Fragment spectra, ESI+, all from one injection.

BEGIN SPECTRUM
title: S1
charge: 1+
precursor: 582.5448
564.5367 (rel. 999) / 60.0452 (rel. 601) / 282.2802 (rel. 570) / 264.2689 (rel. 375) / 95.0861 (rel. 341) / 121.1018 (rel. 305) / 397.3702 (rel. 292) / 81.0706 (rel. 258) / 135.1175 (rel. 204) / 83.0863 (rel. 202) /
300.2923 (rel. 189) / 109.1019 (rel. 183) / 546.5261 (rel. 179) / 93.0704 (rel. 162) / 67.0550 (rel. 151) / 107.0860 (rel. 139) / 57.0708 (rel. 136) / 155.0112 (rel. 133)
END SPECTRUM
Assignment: Main product ions: 564.5367 C36H70NO3+, 282.2802 C18H36NO+, 264.2689 C18H34N+, 121.1018 C9H13+, 95.0861 C7H11+, 60.0452 C2H6NO+. Ion C36H72NO4+, likely [M+H]+ of C36H71NO4; structure open. Confidence 0.95. RT 832 s.

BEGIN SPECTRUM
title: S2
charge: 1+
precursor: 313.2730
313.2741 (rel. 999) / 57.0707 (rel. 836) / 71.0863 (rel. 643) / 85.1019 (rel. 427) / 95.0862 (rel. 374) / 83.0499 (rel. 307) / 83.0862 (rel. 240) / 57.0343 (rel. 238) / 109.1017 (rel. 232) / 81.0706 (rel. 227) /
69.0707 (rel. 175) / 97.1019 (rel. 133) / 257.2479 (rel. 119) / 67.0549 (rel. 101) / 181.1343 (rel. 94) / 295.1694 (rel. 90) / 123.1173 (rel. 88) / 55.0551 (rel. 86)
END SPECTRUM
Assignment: Peaks explained: 85.1019 C6H13+, 71.0863 C5H11+, 57.0707 C4H9+. Likely the lipid MG 16:0 (C19H38O4, [M+H-H2O]+). Confidence 0.83. RT 832 s.

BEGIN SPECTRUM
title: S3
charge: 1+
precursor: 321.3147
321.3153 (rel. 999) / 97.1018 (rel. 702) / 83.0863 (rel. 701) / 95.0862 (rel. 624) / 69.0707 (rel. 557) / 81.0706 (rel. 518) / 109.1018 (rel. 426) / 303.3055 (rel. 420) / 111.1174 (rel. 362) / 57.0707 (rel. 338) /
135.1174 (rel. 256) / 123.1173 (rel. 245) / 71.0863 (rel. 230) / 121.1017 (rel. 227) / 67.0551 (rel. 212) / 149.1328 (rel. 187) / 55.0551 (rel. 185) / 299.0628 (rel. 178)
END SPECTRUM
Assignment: Peaks explained: 109.1018 C8H13+, 97.1018 C7H13+, 95.0862 C7H11+, 83.0863 C6H11+, 81.0706 C6H9+, 69.0707 C5H9+. Ion C22H41O+, likely [M+H-H2O]+ of C22H42O2; structure open. Confidence 0.85. RT 831 s.

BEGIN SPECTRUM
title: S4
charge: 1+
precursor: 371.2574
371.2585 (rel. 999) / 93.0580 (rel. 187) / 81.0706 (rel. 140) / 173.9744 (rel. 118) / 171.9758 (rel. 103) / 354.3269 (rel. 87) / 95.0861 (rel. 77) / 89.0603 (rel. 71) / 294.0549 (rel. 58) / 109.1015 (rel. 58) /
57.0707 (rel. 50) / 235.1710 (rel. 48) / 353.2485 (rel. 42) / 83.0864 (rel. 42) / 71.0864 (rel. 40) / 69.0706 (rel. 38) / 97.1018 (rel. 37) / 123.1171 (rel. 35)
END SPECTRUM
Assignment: Fragments: 109.1015 C8H13+, 95.0861 C7H11+, 81.0706 C6H9+. Best ion formula, uncertain: C24H35O3+. Confidence 0.81. RT 832 s.

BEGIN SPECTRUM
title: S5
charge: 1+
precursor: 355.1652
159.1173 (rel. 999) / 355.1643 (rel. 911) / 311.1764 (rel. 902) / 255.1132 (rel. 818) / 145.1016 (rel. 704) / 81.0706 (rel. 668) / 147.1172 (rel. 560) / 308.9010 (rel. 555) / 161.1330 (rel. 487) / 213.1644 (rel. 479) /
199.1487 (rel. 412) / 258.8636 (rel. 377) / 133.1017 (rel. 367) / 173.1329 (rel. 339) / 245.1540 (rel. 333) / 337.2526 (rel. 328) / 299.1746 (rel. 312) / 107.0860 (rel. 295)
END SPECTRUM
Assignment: Ranked ion formulas (unconfirmed): C20H23N2O4+ (score 0.54, explains 74%). Top candidate: [M+H]+ of C20H22N2O4. Under C20H23N2O4+: peaks explained: 311.1764 C19H23N2O2+, 255.1132 C15H15N2O2+, 159.1173 C12H15+. Neutral losses: CO2 to 311.1764. RT 831 s.

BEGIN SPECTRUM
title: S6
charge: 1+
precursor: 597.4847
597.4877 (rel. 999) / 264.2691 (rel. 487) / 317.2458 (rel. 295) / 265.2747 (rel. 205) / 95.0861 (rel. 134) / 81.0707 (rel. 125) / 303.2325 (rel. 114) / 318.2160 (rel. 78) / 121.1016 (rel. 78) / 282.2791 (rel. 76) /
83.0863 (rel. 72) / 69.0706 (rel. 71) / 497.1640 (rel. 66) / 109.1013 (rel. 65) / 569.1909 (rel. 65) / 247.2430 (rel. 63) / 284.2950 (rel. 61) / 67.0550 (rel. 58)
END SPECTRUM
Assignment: Ion C37H66NaO4+, likely [M+Na]+ of C37H66O4; structure open. This scan alone may not settle the call. Confidence 0.80. RT 832 s.
Ranked candidates for C37H66O4 [M+Na]+: CCC=CCC=CCC=CCCCCCCCC(=O)OC(CCCCCCCCCC)CCCCCCCC(=O)O 0.12; 8-[(Z)-nonadec-9-enoyl]oxyoctadeca-9,12-dienoic acid, CCCCCC=CCC=CC(CCCCCCC(=O)O)OC(=O)CCCCCCCC=CCCCCCCCCC 0.05; other 0.83

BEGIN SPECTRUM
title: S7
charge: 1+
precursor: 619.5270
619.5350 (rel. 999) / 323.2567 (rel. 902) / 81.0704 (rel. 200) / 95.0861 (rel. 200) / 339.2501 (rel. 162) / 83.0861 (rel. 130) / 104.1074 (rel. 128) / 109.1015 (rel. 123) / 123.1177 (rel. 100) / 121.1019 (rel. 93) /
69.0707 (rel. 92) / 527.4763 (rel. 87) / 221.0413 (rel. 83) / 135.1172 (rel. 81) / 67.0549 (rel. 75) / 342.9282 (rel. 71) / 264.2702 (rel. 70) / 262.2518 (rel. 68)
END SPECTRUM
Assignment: Low-mass fragments fit 95.0861 C7H11+, 83.0861 C6H11+, 81.0704 C6H9+. RT 830 s.

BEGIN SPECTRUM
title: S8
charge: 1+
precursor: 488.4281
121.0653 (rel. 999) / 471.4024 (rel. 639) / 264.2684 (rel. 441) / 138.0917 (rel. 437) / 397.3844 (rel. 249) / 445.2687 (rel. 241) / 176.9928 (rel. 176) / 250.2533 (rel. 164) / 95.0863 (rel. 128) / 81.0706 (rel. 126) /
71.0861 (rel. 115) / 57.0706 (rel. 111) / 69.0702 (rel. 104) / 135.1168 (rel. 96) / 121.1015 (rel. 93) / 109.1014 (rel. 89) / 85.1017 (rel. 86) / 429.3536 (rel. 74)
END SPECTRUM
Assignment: Low-mass fragments fit 138.0917 C8H12NO+, 121.0653 C8H9O+, 95.0863 C7H11+. RT 832 s.

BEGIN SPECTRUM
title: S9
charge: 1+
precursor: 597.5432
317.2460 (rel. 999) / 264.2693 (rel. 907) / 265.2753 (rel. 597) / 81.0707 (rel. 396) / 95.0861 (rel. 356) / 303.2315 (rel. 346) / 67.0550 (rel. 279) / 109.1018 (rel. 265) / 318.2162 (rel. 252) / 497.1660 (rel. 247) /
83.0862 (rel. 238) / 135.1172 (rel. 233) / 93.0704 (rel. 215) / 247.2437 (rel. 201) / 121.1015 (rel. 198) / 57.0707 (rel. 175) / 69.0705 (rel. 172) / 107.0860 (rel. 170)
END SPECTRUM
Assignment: Low-mass fragments fit 95.0861 C7H11+, 81.0707 C6H9+, 67.0550 C5H7+. RT 829 s.

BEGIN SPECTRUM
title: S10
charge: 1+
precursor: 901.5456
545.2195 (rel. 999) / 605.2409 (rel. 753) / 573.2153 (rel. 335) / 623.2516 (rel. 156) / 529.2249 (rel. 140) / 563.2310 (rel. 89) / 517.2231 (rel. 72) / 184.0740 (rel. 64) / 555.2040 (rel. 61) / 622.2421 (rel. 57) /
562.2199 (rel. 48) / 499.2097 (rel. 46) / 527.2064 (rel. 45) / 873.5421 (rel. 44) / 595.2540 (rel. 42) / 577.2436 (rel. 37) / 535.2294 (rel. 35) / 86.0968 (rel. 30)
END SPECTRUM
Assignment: Peaks explained: 605.2409 C35H33N4O6+, 573.2153 C34H29N4O5+, 545.2195 C33H29N4O4+. Ion C55H73N4O7+, likely [M+H]+ of C55H72N4O7; structure open. Confidence 0.83. RT 831 s.
Ranked candidates for C55H72N4O7 [M+H]+: C=Cc1c(C)c2cc3nc(c4c5[nH]c(cc6nc(cc1[nH]2)C(C=O)=C6CC)c(C)c5C(=O)C4(O)C(=O)OC)C(CCC(=O)OCC=C(C)CCCC(C)CCCC(C)CCCC(C)C)C3C 0.30; other 0.70

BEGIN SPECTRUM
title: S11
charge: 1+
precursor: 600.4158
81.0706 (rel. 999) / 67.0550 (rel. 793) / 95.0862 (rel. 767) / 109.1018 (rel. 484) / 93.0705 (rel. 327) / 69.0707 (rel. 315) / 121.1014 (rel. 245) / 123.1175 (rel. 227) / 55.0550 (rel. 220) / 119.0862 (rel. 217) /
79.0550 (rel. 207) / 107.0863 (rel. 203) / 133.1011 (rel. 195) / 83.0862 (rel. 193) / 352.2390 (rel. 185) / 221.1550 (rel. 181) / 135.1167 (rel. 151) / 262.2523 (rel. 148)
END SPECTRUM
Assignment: Low-mass fragments fit 95.0862 C7H11+, 81.0706 C6H9+, 67.0550 C5H7+. RT 832 s.

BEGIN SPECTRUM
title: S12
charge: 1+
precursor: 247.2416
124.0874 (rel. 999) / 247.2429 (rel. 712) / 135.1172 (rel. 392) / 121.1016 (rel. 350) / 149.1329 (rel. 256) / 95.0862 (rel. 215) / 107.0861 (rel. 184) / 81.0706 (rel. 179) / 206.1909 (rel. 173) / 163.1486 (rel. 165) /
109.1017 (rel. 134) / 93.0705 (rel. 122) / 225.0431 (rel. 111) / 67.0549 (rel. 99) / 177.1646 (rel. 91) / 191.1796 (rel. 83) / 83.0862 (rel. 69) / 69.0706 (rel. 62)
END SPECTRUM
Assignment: Fragments: 149.1329 C11H17+, 135.1172 C10H15+, 121.1016 C9H13+, 95.0862 C7H11+. Ion formula C18H31+; adduct and structure open. Confidence 1.00. RT 831 s.
Ranked candidates: octadeca-7,9,12-trien-6-ol, CCCCCC=CCC=CC=CC(O)CCCCC as [M+H-H2O]+ 0.16; octadeca-9,12,15-trien-8-ol, CCC=CCC=CCC=CC(O)CCCCCCC as [M+H-H2O]+ 0.08; octadeca-3,6,9,12-tetraene, CCC=CCC=CCC=CCC=CCCCCC as [M+H]+ 0.06; other 0.70

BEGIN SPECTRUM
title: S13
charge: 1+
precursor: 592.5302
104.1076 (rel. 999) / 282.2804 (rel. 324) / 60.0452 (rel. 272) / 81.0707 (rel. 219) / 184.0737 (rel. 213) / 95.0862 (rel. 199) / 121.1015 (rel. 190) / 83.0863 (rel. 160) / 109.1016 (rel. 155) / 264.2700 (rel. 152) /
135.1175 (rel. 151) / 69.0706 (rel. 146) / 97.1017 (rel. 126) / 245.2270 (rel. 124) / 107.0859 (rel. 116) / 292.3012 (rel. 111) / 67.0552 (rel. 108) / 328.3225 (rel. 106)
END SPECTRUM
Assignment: Best ion formula, uncertain: C37H70NO4+. Another ion of the same compound would help confirm this. Confidence 0.77. RT 830 s.

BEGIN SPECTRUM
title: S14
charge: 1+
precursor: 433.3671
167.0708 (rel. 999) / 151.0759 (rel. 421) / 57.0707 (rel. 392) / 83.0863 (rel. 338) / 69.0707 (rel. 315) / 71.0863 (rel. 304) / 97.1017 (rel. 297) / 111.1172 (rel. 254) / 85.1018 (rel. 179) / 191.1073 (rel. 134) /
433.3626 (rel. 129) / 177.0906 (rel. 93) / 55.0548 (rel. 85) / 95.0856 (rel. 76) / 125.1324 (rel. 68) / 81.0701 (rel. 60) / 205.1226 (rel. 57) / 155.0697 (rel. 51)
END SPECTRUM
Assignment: Low-mass fragments fit 83.0863 C6H11+, 71.0863 C5H11+, 69.0707 C5H9+. RT 832 s.

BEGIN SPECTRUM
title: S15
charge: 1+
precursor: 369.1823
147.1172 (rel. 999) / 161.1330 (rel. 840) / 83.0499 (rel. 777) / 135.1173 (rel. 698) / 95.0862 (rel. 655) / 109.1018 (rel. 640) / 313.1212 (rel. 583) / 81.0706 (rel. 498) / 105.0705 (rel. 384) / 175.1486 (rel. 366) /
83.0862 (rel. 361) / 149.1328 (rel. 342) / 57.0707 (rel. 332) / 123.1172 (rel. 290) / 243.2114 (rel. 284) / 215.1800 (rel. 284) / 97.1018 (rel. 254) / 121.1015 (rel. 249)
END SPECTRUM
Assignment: Ranked ion formulas (unconfirmed): C19H30O5P+ (score 0.71, explains 96%). Top candidate: [M+H]+ of C19H29O5P. Under C19H30O5P+: peaks explained: 161.1330 C12H17+, 147.1172 C11H15+, 135.1173 C10H15+, 83.0499 C5H7O+. Neutral losses: C4H8 to 313.1212. RT 832 s.

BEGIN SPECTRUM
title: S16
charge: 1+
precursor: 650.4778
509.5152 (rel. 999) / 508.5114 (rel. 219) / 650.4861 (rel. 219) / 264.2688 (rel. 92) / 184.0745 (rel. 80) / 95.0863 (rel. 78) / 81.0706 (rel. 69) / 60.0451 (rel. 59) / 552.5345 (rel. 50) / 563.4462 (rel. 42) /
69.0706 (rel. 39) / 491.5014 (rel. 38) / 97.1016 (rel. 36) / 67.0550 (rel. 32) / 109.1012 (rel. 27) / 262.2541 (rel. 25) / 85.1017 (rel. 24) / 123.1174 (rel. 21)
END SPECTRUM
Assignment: Best ion formula, uncertain: C34H69NO8P+. This scan alone may not settle the call. RT 829 s.

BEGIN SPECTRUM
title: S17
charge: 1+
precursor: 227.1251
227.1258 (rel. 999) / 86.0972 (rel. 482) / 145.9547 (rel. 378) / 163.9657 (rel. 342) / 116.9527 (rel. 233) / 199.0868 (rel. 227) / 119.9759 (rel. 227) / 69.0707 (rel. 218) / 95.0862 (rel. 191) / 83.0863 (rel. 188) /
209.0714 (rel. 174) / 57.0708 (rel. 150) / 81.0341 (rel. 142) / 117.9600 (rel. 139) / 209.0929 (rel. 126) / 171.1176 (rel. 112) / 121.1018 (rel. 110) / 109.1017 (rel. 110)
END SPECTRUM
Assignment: Low-mass fragments fit 83.0863 C6H11+, 69.0707 C5H9+. RT 831 s.

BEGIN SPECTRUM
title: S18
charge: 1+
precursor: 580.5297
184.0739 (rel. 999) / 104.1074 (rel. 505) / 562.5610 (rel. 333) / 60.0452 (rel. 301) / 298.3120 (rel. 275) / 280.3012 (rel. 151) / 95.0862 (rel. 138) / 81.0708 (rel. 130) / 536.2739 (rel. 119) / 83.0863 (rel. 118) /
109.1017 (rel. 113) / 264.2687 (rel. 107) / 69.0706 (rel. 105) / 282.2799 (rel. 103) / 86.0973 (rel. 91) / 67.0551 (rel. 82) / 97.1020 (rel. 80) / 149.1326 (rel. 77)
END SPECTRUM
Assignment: Low-mass fragments fit 104.1074 C5H14NO+, 95.0862 C7H11+, 83.0863 C6H11+. Often a marker: 104.1074 (choline); isomers are possible. RT 829 s.

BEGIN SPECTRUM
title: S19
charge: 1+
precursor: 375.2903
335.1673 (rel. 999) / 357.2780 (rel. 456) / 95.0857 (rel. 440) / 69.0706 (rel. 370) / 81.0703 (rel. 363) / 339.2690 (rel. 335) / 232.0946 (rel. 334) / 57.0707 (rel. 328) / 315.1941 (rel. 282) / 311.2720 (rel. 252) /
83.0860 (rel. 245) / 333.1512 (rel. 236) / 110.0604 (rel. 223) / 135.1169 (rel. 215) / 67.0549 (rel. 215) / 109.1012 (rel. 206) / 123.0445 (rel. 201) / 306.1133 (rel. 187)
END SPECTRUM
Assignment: Ion formula C24H39O3+; adduct and structure open. This scan alone may not settle the call. RT 829 s.

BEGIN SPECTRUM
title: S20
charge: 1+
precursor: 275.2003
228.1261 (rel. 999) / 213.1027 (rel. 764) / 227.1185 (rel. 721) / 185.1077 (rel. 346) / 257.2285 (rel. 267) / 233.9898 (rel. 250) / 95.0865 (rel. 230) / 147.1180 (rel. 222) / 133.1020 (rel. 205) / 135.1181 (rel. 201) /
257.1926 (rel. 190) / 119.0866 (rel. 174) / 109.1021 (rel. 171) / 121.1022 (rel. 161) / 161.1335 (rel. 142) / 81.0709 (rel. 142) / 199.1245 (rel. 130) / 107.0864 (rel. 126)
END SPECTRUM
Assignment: Low-mass fragments fit 133.1020 C10H13+, 121.1022 C9H13+, 109.1021 C8H13+. RT 832 s.

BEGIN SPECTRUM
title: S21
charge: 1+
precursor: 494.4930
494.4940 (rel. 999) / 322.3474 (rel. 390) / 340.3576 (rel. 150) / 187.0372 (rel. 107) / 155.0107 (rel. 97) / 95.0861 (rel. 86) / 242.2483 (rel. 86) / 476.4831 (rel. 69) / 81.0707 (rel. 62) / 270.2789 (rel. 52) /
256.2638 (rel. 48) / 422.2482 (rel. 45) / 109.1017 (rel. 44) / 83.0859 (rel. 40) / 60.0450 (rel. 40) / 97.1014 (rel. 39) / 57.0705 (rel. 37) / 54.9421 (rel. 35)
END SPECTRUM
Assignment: Main product ions: 322.3474 C22H44N+, 95.0861 C7H11+. Likely the lipid Cer 32:0;O2 (C32H65NO3, [M+H-H2O]+). Confidence 0.87. RT 833 s.

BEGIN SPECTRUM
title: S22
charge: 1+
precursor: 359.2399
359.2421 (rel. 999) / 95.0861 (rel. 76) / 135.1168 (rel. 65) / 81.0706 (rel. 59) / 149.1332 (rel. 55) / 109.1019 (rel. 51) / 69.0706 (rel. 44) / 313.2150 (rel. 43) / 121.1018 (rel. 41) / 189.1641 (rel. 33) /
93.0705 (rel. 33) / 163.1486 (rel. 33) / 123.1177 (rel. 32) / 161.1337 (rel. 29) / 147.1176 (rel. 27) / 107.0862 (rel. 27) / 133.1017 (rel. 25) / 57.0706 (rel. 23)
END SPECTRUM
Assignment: Low-mass fragments fit 149.1332 C11H17+, 95.0861 C7H11+, 81.0706 C6H9+. RT 832 s.

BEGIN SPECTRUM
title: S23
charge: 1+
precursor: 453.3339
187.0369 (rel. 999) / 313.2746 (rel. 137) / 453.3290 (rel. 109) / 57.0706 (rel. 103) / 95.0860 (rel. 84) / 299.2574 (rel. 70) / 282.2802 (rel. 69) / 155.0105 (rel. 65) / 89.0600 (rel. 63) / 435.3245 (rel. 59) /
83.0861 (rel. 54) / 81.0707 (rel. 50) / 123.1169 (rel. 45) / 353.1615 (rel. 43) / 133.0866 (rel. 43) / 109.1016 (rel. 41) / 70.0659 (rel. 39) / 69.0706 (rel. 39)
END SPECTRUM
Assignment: Best ion formula, uncertain: C28H46NaO3+. Another ion of the same compound would help confirm this. Confidence 0.83. RT 833 s.

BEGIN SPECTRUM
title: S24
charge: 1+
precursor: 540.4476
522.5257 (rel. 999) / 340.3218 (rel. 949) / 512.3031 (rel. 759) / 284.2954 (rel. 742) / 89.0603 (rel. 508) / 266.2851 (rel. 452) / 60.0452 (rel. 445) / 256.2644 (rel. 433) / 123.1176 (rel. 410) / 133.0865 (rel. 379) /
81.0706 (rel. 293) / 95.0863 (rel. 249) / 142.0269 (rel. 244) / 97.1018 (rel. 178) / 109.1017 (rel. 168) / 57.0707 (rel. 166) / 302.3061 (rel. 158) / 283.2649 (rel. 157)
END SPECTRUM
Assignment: Low-mass fragments fit 133.0865 C6H13O3+, 123.1176 C9H15+, 89.0603 C4H9O2+. Often a marker: 133.0865 (polyethylene glycol unit), 89.0603 (polyethylene glycol unit); isomers are possible. RT 829 s.

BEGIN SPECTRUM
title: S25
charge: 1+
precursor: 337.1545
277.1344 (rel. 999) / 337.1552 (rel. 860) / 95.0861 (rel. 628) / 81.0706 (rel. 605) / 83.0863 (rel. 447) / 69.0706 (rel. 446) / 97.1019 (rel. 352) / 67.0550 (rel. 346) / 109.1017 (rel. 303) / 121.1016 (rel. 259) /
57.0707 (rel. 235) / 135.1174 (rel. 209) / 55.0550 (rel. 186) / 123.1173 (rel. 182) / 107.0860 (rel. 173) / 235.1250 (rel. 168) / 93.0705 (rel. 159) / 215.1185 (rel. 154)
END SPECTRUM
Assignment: Ranked ion formulas (unconfirmed): C20H21N2O3+ (score 0.69, explains 80%). Top candidate: [M+H]+ of C20H20N2O3. Under C20H21N2O3+: peaks explained: 277.1344 C18H17N2O+, 97.1019 C7H13+, 95.0861 C7H11+, 83.0863 C6H11+, 81.0706 C6H9+, 69.0706 C5H9+. Neutral losses: C2H4O2 to 277.1344. RT 829 s.

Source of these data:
Source given for the study: cereal vinegar sediment (food)
Acquired on: Q Exactive HF-X
Extract: 80% methanol
Material: cereal vinegar sediment
Method: positive mode, HSS T3, Q Exactive HF-X
Title: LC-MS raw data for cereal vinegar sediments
Tags: cereal vinegar sediment, LC-MS
MassIVE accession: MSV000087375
